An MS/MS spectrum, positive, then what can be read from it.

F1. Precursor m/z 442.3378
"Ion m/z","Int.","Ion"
"93.0699","89","C7H9+"
"95.0491","118","C6H7O+"
"95.0855","90","C7H11+"
"99.0441","302","C5H7O2+"
"107.0855","103","C8H11+"
"109.0648","168","C7H9O+"
"111.0804","91","C7H11O+"
"115.0754","106","C6H11O2+"
"117.0910","1000","C6H13O2+"
"121.1012","87",""
"123.0804","127",""
"125.0597","118",""
"127.0753","105",""
"135.0804","97",""
"139.0754","88",""
"149.0962","138",""
"151.0754","100",""
"153.0911","120",""
"165.0910","188",""
"167.1068","224",""
"175.1329","406","C9H19O3+"
"183.1017","296",""
"209.1168","91","C12H17O3+"
"225.1477","87","C13H21O3+"
"233.1749","122","C12H25O4+"
"389.1946","96",""
"389.2336","117",""
"407.2056","99",""
What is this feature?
Likely PPG (7), CC(O)COC(C)COC(C)COC(C)COC(C)COC(C)COC(C)CO or a close isomer (C21H44O8, [M+NH4]+). Class: Organooxygen compounds. Observed at 429 s.
Chance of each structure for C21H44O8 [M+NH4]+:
  PPG (7), CC(O)COC(C)COC(C)COC(C)COC(C)COC(C)COC(C)CO 0.22
  something else 0.78

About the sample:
Source given for the study: environmental samples
MS platform: Q Exactive
Study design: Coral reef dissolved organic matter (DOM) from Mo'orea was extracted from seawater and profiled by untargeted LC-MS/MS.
Setting: coral reef, Mo'orea
Material: seawater DOM (PPL extract)
Method: Q Exactive LC-MS/MS, PPL extract
Project: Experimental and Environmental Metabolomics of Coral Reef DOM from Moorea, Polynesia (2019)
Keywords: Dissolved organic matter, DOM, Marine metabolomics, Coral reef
